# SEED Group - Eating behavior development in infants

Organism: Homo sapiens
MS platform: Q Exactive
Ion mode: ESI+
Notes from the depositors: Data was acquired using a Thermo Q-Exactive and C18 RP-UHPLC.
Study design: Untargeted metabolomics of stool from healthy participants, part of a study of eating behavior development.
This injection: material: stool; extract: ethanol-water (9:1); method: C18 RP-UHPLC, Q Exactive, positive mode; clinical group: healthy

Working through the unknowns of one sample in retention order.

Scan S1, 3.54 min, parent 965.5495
m_z: 67.0546, rel_int: 22, ann: C5H7+
m_z: 79.0543, rel_int: 60, ann: C6H7+
m_z: 81.0336, rel_int: 100, ann: C5H5O+
m_z: 81.0699, rel_int: 36, ann: C6H9+
m_z: 83.0492, rel_int: 52, ann: C5H7O+
m_z: 91.0541, rel_int: 36, ann: C7H7+
m_z: 93.0699, rel_int: 34, ann: C7H9+
m_z: 95.0491, rel_int: 48, ann: C6H7O+
m_z: 95.0856, rel_int: 25, ann: C7H11+
m_z: 97.0647, rel_int: 21, ann: C6H9O+
m_z: 105.0698, rel_int: 43, ann: C8H9+
m_z: 107.0490, rel_int: 26, ann: C7H7O+
m_z: 107.0856, rel_int: 17, ann: C8H11+
m_z: 117.0697, rel_int: 22, ann: C9H9+
m_z: 119.0856, rel_int: 23, ann: C9H11+
m_z: 123.0805, rel_int: 23, ann: C8H11O+
m_z: 125.0597, rel_int: 19, ann: C7H9O2+
m_z: 129.0697, rel_int: 20, ann: C10H9+
m_z: 131.0855, rel_int: 40, ann: C10H11+
m_z: 133.1010, rel_int: 17
m_z: 149.0961, rel_int: 16, ann: C10H13O+
m_z: 157.1015, rel_int: 17, ann: C12H13+
ID: Likely formula C22H42O11 ([2M+H]+, ion C44H85O22+). Another ion of the same compound would help confirm this. Confidence 0.73.

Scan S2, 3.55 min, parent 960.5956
m_z: 67.0545, rel_int: 5, ann: C5H7+
m_z: 79.0543, rel_int: 11, ann: C6H7+
m_z: 81.0336, rel_int: 22, ann: C5H5O+
m_z: 81.0699, rel_int: 6, ann: C6H9+
m_z: 83.0492, rel_int: 9, ann: C5H7O+
m_z: 87.0441, rel_int: 33, ann: C4H7O2+
m_z: 89.0597, rel_int: 100, ann: C4H9O2+ from *CCOCCO
m_z: 91.0542, rel_int: 8, ann: C7H7+
m_z: 93.0699, rel_int: 6, ann: C7H9+
m_z: 95.0491, rel_int: 9, ann: C6H7O+
m_z: 95.0855, rel_int: 6, ann: C7H11+
m_z: 97.0648, rel_int: 5, ann: C6H9O+
m_z: 103.0388, rel_int: 5, ann: C4H7O3+
m_z: 105.0698, rel_int: 7, ann: C8H9+
m_z: 107.0490, rel_int: 5, ann: C7H7O+
m_z: 117.0699, rel_int: 4, ann: C9H9+
m_z: 131.0703, rel_int: 8, ann: C6H11O3+
m_z: 131.0854, rel_int: 8, ann: C10H11+
m_z: 133.0858, rel_int: 53
m_z: 175.0967, rel_int: 4, ann: C8H15O4+
m_z: 177.1121, rel_int: 12, ann: C8H17O4+ from *CCOCCOCCOCCO
m_z: 447.3479, rel_int: 6, ann: C28H47O4+
ID: Likely OCCOCCOCCOCCOCCOCCOCCOCCOCCOCCOCCOCCOCCOCCOCCOCCOCCOCCOCCOCCOCCO (C42H86O22, [M+NH4]+). A better scan would help confirm this. Confidence 0.71.
Structure candidates for C42H86O22 [M+NH4]+, most likely first: OCCOCCOCCOCCOCCOCCOCCOCCOCCOCCOCCOCCOCCOCCOCCOCCOCCOCCOCCOCCOCCO: 0.71; none of these: 0.29

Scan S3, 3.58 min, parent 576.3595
m_z: 59.0495, rel_int: 17, ann: C3H7O+
m_z: 70.0654, rel_int: 24
m_z: 71.0493, rel_int: 13, ann: C4H7O+
m_z: 72.0809, rel_int: 6
m_z: 73.0286, rel_int: 16, ann: C3H5O2+
m_z: 80.0546, rel_int: 6
m_z: 84.0809, rel_int: 8
m_z: 86.0964, rel_int: 21
m_z: 87.0441, rel_int: 95, ann: C4H7O2+
m_z: 89.0597, rel_int: 100, ann: C4H9O2+
m_z: 101.0597, rel_int: 32, ann: C5H9O2+
m_z: 103.0753, rel_int: 14, ann: C5H11O2+
m_z: 110.0712, rel_int: 12
m_z: 116.0704, rel_int: 11
m_z: 131.0701, rel_int: 8, ann: C6H11O3+
m_z: 133.0858, rel_int: 55
m_z: 177.1123, rel_int: 17, ann: C8H17O4+
m_z: 183.1491, rel_int: 8
m_z: 211.1442, rel_int: 10
m_z: 223.1560, rel_int: 10
m_z: 251.1499, rel_int: 9, ann: C11H23O6+
m_z: 447.3463, rel_int: 7
ID: Composition C25H54NO13+; not identified further. A better scan would help confirm this. Confidence 0.95.

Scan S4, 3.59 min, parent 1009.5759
m_z: 67.0546, rel_int: 20, ann: C5H7+
m_z: 79.0544, rel_int: 55, ann: C6H7+
m_z: 81.0336, rel_int: 100, ann: C5H5O+
m_z: 81.0700, rel_int: 29, ann: C6H9+
m_z: 83.0492, rel_int: 44, ann: C5H7O+
m_z: 91.0541, rel_int: 35, ann: C7H7+
m_z: 93.0698, rel_int: 32, ann: C7H9+
m_z: 95.0491, rel_int: 45, ann: C6H7O+
m_z: 95.0856, rel_int: 23, ann: C7H11+
m_z: 97.0648, rel_int: 24, ann: C6H9O+
m_z: 105.0698, rel_int: 35, ann: C8H9+
m_z: 107.0491, rel_int: 25, ann: C7H7O+
m_z: 107.0853, rel_int: 19, ann: C8H11+
m_z: 109.0647, rel_int: 18, ann: C7H9O+
m_z: 117.0699, rel_int: 18, ann: C9H9+
m_z: 119.0854, rel_int: 23, ann: C9H11+
m_z: 123.0804, rel_int: 23, ann: C8H11O+
m_z: 125.0596, rel_int: 15, ann: C7H9O2+
m_z: 131.0855, rel_int: 42, ann: C10H11+
m_z: 133.1011, rel_int: 21
m_z: 149.0962, rel_int: 17, ann: C10H13O+
m_z: 157.1017, rel_int: 15, ann: C12H13+
ID: [M+Na]+ of C44H90O23; best candidate, uncertain: OCCOCCOCCOCCOCCOCCOCCOCCOCCOCCOCCOCCOCCOCCOCCOCCOCCOCCOCCOCCOCCOCCO. Another ion of the same compound would help confirm this. Confidence 0.65.

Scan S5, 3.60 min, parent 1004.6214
m_z: 67.0545, rel_int: 7, ann: C5H7+
m_z: 79.0544, rel_int: 17, ann: C6H7+
m_z: 81.0336, rel_int: 34, ann: C5H5O+
m_z: 81.0699, rel_int: 10, ann: C6H9+
m_z: 83.0492, rel_int: 16, ann: C5H7O+
m_z: 87.0440, rel_int: 33, ann: C4H7O2+
m_z: 89.0597, rel_int: 100, ann: C4H9O2+
m_z: 91.0542, rel_int: 12, ann: C7H7+
m_z: 93.0700, rel_int: 9, ann: C7H9+
m_z: 95.0490, rel_int: 15, ann: C6H7O+
m_z: 95.0854, rel_int: 6, ann: C7H11+
m_z: 97.0647, rel_int: 7, ann: C6H9O+
m_z: 105.0697, rel_int: 10, ann: C8H9+
m_z: 107.0492, rel_int: 8, ann: C7H7O+
m_z: 107.0854, rel_int: 6, ann: C8H11+
m_z: 117.0699, rel_int: 8, ann: C9H9+
m_z: 119.0855, rel_int: 7, ann: C9H11+
m_z: 131.0706, rel_int: 7, ann: C6H11O3+
m_z: 131.0854, rel_int: 14, ann: C10H11+
m_z: 133.0858, rel_int: 53
m_z: 177.1123, rel_int: 11, ann: C8H17O4+
m_z: 447.3464, rel_int: 8, ann: C28H47O4+
ID: [M+NH4]+ of C44H90O23; best candidate, uncertain: OCCOCCOCCOCCOCCOCCOCCOCCOCCOCCOCCOCCOCCOCCOCCOCCOCCOCCOCCOCCOCCOCCO. A better scan would help confirm this. Confidence 0.69.
Structure candidates for C44H90O23 [M+NH4]+, most likely first: OCCOCCOCCOCCOCCOCCOCCOCCOCCOCCOCCOCCOCCOCCOCCOCCOCCOCCOCCOCCOCCOCCO: 0.69; none of these: 0.31

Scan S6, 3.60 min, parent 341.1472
m_z: 69.0702, rel_int: 8, ann: C5H9+
m_z: 70.0653, rel_int: 42, ann: C4H8N+
m_z: 72.0809, rel_int: 21, ann: C4H10N+
m_z: 80.0497, rel_int: 6, ann: C5H6N+
m_z: 84.0444, rel_int: 5, ann: C4H6NO+
m_z: 84.0808, rel_int: 32, ann: C5H10N+
m_z: 86.0964, rel_int: 52, ann: C5H12N+
m_z: 87.0442, rel_int: 11, ann: C4H7O2+
m_z: 89.0597, rel_int: 16
m_z: 103.0390, rel_int: 10, ann: C4H7O3+
m_z: 110.0713, rel_int: 17
m_z: 114.0549, rel_int: 7, ann: C5H8NO2+
m_z: 116.0703, rel_int: 15, ann: C5H10NO2+
m_z: 120.0807, rel_int: 21, ann: C8H10N+
m_z: 129.1022, rel_int: 14, ann: C6H13N2O+
m_z: 131.0702, rel_int: 10, ann: C6H11O3+
m_z: 133.0859, rel_int: 8
m_z: 135.0917, rel_int: 7, ann: C8H11N2+
m_z: 136.0764, rel_int: 8, ann: C8H10NO+
m_z: 147.0657, rel_int: 5, ann: C6H11O4+
m_z: 217.0709, rel_int: 63, ann: C10H12NNaO3+•
m_z: 341.1483, rel_int: 100, ann: C17H22N2NaO4+ (precursor)
ID: Tentative composition C17H22N2NaO4+. A better scan would help confirm this. Confidence 0.80.

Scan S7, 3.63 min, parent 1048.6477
m_z: 67.0545, rel_int: 2
m_z: 73.0286, rel_int: 3
m_z: 73.0650, rel_int: 4
m_z: 79.0544, rel_int: 5, ann: C6H7+
m_z: 81.0336, rel_int: 9, ann: C5H5O+
m_z: 81.0699, rel_int: 3
m_z: 83.0492, rel_int: 4, ann: C5H7O+
m_z: 87.0441, rel_int: 29, ann: C4H7O2+
m_z: 89.0597, rel_int: 100, ann: C4H9O2+
m_z: 91.0543, rel_int: 2
m_z: 93.0699, rel_int: 2
m_z: 95.0491, rel_int: 4
m_z: 105.0697, rel_int: 3
m_z: 107.0703, rel_int: 3
m_z: 113.0596, rel_int: 3
m_z: 117.0910, rel_int: 3
m_z: 131.0703, rel_int: 6, ann: C6H11O3+
m_z: 131.0852, rel_int: 3
m_z: 133.0858, rel_int: 52
m_z: 175.0965, rel_int: 3
m_z: 177.1121, rel_int: 11, ann: C8H17O4+
m_z: 447.3467, rel_int: 4, ann: C28H47O4+
ID: [M+NH4]+ of C46H94O24; best candidate, uncertain: OCCOCCOCCOCCOCCOCCOCCOCCOCCOCCOCCOCCOCCOCCOCCOCCOCCOCCOCCOCCOCCOCCOCCO. A better scan would help confirm this. Confidence 0.61.
Structure candidates for C46H94O24 [M+NH4]+, most likely first: OCCOCCOCCOCCOCCOCCOCCOCCOCCOCCOCCOCCOCCOCCOCCOCCOCCOCCOCCOCCOCCOCCOCCO: 0.61; none of these: 0.39

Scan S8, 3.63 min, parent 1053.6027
m_z: 67.0546, rel_int: 22, ann: C5H7+
m_z: 79.0543, rel_int: 64, ann: C6H7+
m_z: 81.0336, rel_int: 100, ann: C5H5O+
m_z: 81.0699, rel_int: 33, ann: C6H9+
m_z: 83.0492, rel_int: 47, ann: C5H7O+
m_z: 91.0541, rel_int: 36, ann: C7H7+
m_z: 93.0698, rel_int: 30, ann: C7H9+
m_z: 95.0490, rel_int: 43, ann: C6H7O+
m_z: 95.0854, rel_int: 24, ann: C7H11+
m_z: 97.0648, rel_int: 24, ann: C6H9O+
m_z: 105.0699, rel_int: 42, ann: C8H9+
m_z: 107.0491, rel_int: 28, ann: C7H7O+
m_z: 107.0854, rel_int: 17, ann: C8H11+
m_z: 117.0700, rel_int: 24, ann: C9H9+
m_z: 119.0853, rel_int: 19, ann: C9H11+
m_z: 121.0645, rel_int: 19, ann: C8H9O+
m_z: 123.0804, rel_int: 29, ann: C8H11O+
m_z: 125.0597, rel_int: 20, ann: C7H9O2+
m_z: 129.0700, rel_int: 20, ann: C10H9+
m_z: 131.0855, rel_int: 35, ann: C10H11+
m_z: 133.1011, rel_int: 19
m_z: 149.0959, rel_int: 17, ann: C10H13O+
ID: [M+Na]+ of C46H94O24; best candidate, uncertain: OCCOCCOCCOCCOCCOCCOCCOCCOCCOCCOCCOCCOCCOCCOCCOCCOCCOCCOCCOCCOCCOCCOCCO. Another ion of the same compound would help confirm this. Confidence 0.58.

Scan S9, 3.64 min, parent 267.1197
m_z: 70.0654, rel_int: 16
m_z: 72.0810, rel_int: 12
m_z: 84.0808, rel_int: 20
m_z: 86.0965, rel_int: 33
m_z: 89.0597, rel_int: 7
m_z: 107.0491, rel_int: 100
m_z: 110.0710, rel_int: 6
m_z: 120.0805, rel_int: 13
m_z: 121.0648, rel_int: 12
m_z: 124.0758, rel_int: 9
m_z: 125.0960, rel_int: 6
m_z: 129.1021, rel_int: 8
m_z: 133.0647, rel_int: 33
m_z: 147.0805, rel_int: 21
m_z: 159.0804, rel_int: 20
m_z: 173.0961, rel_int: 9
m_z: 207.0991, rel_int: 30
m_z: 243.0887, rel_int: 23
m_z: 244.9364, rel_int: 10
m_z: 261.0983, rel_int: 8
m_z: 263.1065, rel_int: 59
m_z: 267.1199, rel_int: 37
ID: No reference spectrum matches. No formula scored well. Mass differences fit C2H4O2 to 207.0991. Low-mass fragments fit 120.0805 C8H10N+, 110.0710 C5H8N3+, 89.0597 C4H9O2+, 84.0808 C5H10N+, 72.0810 C4H10N+, 70.0654 C4H8N+. Commonly read as 84.0808 (lysine or pipecolate immonium), 70.0654 (proline immonium), though other structures fit.

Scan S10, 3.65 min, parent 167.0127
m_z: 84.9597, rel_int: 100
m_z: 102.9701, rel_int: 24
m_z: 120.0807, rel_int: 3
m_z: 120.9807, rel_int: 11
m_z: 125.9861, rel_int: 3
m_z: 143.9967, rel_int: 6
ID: Likely inorganic or metal-containing ion. Confidence 0.80.

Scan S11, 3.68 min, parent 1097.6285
m_z: 67.0545, rel_int: 23, ann: C5H7+
m_z: 79.0543, rel_int: 48, ann: C6H7+
m_z: 81.0336, rel_int: 100, ann: C5H5O+
m_z: 81.0701, rel_int: 23, ann: C6H9+
m_z: 83.0492, rel_int: 42, ann: C5H7O+
m_z: 91.0541, rel_int: 32, ann: C7H7+
m_z: 93.0699, rel_int: 30, ann: C7H9+
m_z: 95.0491, rel_int: 45, ann: C6H7O+
m_z: 95.0854, rel_int: 23, ann: C7H11+
m_z: 97.0648, rel_int: 24, ann: C6H9O+
m_z: 105.0698, rel_int: 37, ann: C8H9+
m_z: 107.0492, rel_int: 23, ann: C7H7O+
m_z: 117.0699, rel_int: 23, ann: C9H9+
m_z: 119.0855, rel_int: 20, ann: C9H11+
m_z: 121.0650, rel_int: 18, ann: C8H9O+
m_z: 123.0803, rel_int: 19, ann: C8H11O+
m_z: 125.0599, rel_int: 16, ann: C7H9O2+
m_z: 129.0697, rel_int: 21, ann: C10H9+
m_z: 131.0854, rel_int: 38, ann: C10H11+
m_z: 133.1007, rel_int: 20
m_z: 149.0961, rel_int: 16, ann: C10H13O+
m_z: 177.0915, rel_int: 15, ann: C11H13O2+
ID: [M+Na]+ of C48H98O25; best candidate, uncertain: OCCOCCOCCOCCOCCOCCOCCOCCOCCOCCOCCOCCOCCOCCOCCOCCOCCOCCOCCOCCOCCOCCOCCOCCO. Another ion of the same compound would help confirm this. Confidence 0.64.

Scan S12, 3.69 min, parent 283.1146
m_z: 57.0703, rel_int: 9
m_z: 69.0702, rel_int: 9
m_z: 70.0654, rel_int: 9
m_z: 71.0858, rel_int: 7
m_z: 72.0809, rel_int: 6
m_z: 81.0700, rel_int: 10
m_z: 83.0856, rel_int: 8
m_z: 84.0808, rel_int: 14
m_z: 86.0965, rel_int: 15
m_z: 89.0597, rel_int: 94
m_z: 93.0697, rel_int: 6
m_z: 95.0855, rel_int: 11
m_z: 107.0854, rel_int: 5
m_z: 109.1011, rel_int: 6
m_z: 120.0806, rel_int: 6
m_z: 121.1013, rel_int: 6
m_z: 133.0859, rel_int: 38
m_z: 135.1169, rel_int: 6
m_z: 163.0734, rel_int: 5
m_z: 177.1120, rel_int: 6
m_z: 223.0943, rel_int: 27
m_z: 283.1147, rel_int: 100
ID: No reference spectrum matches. No formula scored well. Mass differences fit C2H4O2 to 223.0943. Low-mass fragments fit 121.1013 C9H13+, 120.0806 C8H10N+, 109.1011 C8H13+, 107.0854 C8H11+, 95.0855 C7H11+, 93.0697 C7H9+, 89.0597 C4H9O2+, 86.0965 C5H12N+, 84.0808 C5H10N+, 83.0856 C6H11+, 81.0700 C6H9+, 72.0809 C4H10N+, 71.0858 C5H11+, 70.0654 C4H8N+, 69.0702 C5H9+, 57.0703 C4H9+. Commonly read as 89.0597 (polyethylene glycol unit), 86.0965 (leucine or isoleucine immonium), 84.0808 (lysine or pipecolate immonium), though other structures fit.

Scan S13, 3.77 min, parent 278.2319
m_z: 58.0656, rel_int: 5, ann: C3H8N+
m_z: 69.0702, rel_int: 3, ann: C5H9+
m_z: 70.0654, rel_int: 6, ann: C4H8N+
m_z: 72.0810, rel_int: 9, ann: C4H10N+
m_z: 74.0602, rel_int: 4, ann: C3H8NO+
m_z: 84.0808, rel_int: 11, ann: C5H10N+
m_z: 86.0601, rel_int: 5, ann: C4H8NO+
m_z: 86.0964, rel_int: 10, ann: C5H12N+
m_z: 88.0756, rel_int: 6, ann: C4H10NO+
m_z: 112.1119, rel_int: 8, ann: C7H14N+
m_z: 120.0807, rel_int: 5, ann: C8H10N+
m_z: 124.0869, rel_int: 3
m_z: 129.1386, rel_int: 6
m_z: 166.1074, rel_int: 4, ann: C6H16NO4+
m_z: 186.1124, rel_int: 4
m_z: 186.1851, rel_int: 33, ann: C11H24NO+
m_z: 199.1331, rel_int: 3
m_z: 204.0436, rel_int: 4
m_z: 204.1229, rel_int: 4
m_z: 213.9225, rel_int: 3
m_z: 230.2113, rel_int: 12, ann: C13H28NO2+
m_z: 278.2323, rel_int: 100, ann: C14H32NO4+ (precursor)
ID: Tentative composition C14H32NO4+. Confidence 0.62.
Structure candidates for C14H31NO4 [M+H]+, most likely first: N-(2,2-diethoxyethyl)-3,3-diethoxy-N-methylpropan-1-amine, CCOC(CCN(C)CC(OCC)OCC)OCC: 0.06; CCCCCCCC[N+]([O-])(CCO)CCOCCO (in silico): 0.05; none of these: 0.89

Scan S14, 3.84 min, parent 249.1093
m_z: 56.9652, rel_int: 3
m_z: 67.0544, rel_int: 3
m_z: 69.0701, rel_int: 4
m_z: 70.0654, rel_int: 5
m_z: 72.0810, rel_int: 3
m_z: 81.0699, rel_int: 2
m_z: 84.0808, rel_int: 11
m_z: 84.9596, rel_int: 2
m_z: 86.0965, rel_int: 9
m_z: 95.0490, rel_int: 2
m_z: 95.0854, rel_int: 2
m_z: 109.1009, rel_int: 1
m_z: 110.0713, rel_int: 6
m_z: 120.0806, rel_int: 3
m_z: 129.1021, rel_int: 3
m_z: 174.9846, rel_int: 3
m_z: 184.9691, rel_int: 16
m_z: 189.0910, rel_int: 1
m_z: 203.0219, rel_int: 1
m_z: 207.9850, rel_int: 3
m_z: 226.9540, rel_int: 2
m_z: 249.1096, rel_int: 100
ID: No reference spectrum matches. No formula scored well. Low-mass fragments fit 120.0806 C8H10N+, 109.1009 C8H13+, 95.0854 C7H11+, 86.0965 C5H12N+, 84.0808 C5H10N+, 81.0699 C6H9+, 72.0810 C4H10N+, 70.0654 C4H8N+, 69.0701 C5H9+, 67.0544 C5H7+. Commonly read as 120.0806 (phenylalanine immonium), 86.0965 (leucine or isoleucine immonium), 84.0808 (lysine or pipecolate immonium), though other structures fit.

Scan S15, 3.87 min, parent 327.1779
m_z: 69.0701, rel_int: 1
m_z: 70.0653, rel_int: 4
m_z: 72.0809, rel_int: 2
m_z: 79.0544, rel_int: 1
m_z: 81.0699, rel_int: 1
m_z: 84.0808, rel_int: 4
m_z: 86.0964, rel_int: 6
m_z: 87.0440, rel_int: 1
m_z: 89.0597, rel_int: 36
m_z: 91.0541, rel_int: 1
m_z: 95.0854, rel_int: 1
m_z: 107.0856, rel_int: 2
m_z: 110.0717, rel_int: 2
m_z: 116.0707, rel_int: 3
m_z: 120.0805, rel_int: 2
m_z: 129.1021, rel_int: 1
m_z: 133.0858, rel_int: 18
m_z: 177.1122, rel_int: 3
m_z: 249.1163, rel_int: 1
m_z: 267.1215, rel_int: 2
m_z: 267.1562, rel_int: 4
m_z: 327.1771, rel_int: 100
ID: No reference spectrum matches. No formula scored well. Mass differences fit C2H4O2 to 267.1562. Low-mass fragments fit 116.0707 C5H10NO2+, 107.0856 C8H11+, 89.0597 C4H9O2+, 86.0964 C5H12N+, 84.0808 C5H10N+, 72.0809 C4H10N+, 70.0653 C4H8N+. Commonly read as 89.0597 (polyethylene glycol unit), 86.0964 (leucine or isoleucine immonium), though other structures fit.

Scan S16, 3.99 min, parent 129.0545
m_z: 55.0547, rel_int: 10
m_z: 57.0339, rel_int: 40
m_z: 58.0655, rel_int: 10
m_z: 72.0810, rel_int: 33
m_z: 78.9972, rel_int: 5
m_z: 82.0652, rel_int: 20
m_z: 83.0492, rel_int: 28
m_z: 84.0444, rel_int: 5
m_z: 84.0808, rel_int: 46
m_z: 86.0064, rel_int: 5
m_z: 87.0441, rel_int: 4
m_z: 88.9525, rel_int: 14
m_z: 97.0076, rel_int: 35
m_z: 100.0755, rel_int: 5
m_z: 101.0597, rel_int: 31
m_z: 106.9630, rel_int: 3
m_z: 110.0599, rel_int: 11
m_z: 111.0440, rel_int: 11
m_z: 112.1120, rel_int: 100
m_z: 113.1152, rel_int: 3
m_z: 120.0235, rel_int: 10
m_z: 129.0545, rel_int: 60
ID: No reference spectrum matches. No formula scored well. Mass differences fit H2O to 111.0440, CO to 101.0597, CH2O2 to 83.0492. Low-mass fragments fit 57.0339 C3H5O+, 55.0547 C4H7+.

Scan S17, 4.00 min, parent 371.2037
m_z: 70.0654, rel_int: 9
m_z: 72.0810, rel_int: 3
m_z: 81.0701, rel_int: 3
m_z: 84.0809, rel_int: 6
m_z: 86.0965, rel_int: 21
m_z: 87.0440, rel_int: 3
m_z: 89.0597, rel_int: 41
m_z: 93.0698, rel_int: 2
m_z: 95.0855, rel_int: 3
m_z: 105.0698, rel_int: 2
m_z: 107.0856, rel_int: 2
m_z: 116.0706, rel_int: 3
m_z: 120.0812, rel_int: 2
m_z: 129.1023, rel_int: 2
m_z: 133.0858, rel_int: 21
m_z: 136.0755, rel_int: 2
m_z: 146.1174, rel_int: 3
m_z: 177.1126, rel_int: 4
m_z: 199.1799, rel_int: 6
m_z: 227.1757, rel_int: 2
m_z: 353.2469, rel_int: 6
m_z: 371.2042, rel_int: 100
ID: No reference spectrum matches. No formula scored well. Low-mass fragments fit 120.0812 C8H10N+, 116.0706 C5H10NO2+, 107.0856 C8H11+, 105.0698 C8H9+, 95.0855 C7H11+, 89.0597 C4H9O2+, 87.0440 C4H7O2+, 86.0965 C5H12N+, 84.0809 C5H10N+, 81.0701 C6H9+, 72.0810 C4H10N+, 70.0654 C4H8N+. Commonly read as 89.0597 (polyethylene glycol unit), 86.0965 (leucine or isoleucine immonium), 70.0654 (proline immonium), though other structures fit.

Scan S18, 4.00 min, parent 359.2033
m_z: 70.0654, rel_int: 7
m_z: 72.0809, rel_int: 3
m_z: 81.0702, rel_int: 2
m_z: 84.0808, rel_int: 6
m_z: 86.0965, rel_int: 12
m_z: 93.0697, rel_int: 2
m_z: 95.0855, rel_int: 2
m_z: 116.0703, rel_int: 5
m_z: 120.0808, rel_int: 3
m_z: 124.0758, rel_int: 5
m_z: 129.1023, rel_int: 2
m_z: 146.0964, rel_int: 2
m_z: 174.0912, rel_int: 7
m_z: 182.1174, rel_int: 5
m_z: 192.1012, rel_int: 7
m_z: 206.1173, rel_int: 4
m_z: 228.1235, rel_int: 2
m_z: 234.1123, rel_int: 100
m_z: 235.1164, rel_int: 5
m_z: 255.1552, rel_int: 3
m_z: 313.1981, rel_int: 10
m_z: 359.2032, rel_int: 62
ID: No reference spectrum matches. No formula scored well. Low-mass fragments fit 86.0965 C5H12N+, 84.0808 C5H10N+, 70.0654 C4H8N+.

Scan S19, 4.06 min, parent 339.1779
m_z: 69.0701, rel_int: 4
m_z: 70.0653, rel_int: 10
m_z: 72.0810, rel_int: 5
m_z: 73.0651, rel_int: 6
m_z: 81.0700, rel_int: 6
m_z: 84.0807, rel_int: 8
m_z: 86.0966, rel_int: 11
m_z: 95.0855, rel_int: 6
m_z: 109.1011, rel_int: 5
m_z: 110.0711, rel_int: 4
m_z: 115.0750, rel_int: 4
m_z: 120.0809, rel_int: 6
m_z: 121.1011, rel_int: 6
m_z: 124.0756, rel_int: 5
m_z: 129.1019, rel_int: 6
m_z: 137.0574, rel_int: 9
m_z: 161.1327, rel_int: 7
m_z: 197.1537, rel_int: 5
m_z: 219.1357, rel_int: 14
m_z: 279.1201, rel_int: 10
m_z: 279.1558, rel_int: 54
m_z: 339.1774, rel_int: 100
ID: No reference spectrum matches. No formula scored well. Mass differences fit C2H4O2 to 279.1558. Low-mass fragments fit 161.1327 C12H17+, 121.1011 C9H13+, 120.0809 C8H10N+, 109.1011 C8H13+, 95.0855 C7H11+, 86.0966 C5H12N+, 84.0807 C5H10N+, 81.0700 C6H9+, 73.0651 C4H9O+, 72.0810 C4H10N+, 70.0653 C4H8N+, 69.0701 C5H9+. Commonly read as 86.0966 (leucine or isoleucine immonium), 70.0653 (proline immonium), though other structures fit.

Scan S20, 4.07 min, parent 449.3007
m_z: 69.0701, rel_int: 6, ann: C5H9+
m_z: 73.0286, rel_int: 6, ann: C3H5O2+
m_z: 80.0544, rel_int: 2
m_z: 86.0964, rel_int: 25, ann: C5H12N+
m_z: 87.0440, rel_int: 5, ann: C4H7O2+
m_z: 89.0597, rel_int: 16
m_z: 102.0675, rel_int: 2
m_z: 132.1017, rel_int: 7, ann: C6H14NO2+
m_z: 133.0858, rel_int: 8
m_z: 137.0628, rel_int: 3
m_z: 140.1068, rel_int: 5, ann: C8H14NO+
m_z: 152.0594, rel_int: 2
m_z: 174.0722, rel_int: 3
m_z: 177.1123, rel_int: 2
m_z: 182.1535, rel_int: 2
m_z: 204.1382, rel_int: 41, ann: C13H18NO+
m_z: 205.1418, rel_int: 3
m_z: 222.1488, rel_int: 92, ann: C13H20NO2+
m_z: 223.1521, rel_int: 5
m_z: 240.1957, rel_int: 3
m_z: 286.2009, rel_int: 6, ann: C15H28NO4+
m_z: 449.3011, rel_int: 100, ann: C25H41N2O5+ (precursor)
ID: Tentative composition C25H41N2O5+. Confidence 0.51.

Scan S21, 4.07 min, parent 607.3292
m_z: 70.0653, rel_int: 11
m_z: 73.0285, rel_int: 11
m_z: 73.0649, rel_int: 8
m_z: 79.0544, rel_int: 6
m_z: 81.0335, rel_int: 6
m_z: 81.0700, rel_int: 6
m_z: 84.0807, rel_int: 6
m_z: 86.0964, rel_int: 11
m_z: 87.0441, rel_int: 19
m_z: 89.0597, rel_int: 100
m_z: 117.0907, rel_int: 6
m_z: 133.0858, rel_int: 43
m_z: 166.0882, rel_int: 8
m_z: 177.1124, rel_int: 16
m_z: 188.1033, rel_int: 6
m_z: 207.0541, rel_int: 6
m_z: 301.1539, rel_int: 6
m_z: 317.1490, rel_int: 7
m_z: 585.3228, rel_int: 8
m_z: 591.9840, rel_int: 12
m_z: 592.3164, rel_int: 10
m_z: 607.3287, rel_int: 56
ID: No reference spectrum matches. No formula scored well. Low-mass fragments fit 89.0597 C4H9O2+, 87.0441 C4H7O2+, 86.0964 C5H12N+, 84.0807 C5H10N+, 81.0700 C6H9+, 79.0544 C6H7+, 73.0285 C3H5O2+, 70.0653 C4H8N+. Commonly read as 89.0597 (polyethylene glycol unit), though other structures fit.

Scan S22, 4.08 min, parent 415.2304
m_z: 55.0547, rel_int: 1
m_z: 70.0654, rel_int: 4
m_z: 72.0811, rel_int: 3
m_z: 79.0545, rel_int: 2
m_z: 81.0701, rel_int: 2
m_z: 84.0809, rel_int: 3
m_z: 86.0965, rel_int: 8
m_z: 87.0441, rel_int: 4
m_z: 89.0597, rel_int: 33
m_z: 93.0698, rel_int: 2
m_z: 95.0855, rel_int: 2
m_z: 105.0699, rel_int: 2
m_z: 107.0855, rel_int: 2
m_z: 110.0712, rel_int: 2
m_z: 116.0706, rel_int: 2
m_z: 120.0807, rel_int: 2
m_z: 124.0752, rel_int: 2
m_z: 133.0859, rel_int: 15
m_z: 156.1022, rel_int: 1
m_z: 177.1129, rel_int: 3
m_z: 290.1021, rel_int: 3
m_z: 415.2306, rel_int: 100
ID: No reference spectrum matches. No formula scored well. Low-mass fragments fit 120.0807 C8H10N+, 107.0855 C8H11+, 95.0855 C7H11+, 93.0698 C7H9+, 89.0597 C4H9O2+, 87.0441 C4H7O2+, 86.0965 C5H12N+, 84.0809 C5H10N+, 81.0701 C6H9+, 79.0545 C6H7+, 72.0811 C4H10N+, 70.0654 C4H8N+. Commonly read as 89.0597 (polyethylene glycol unit), 86.0965 (leucine or isoleucine immonium), though other structures fit.
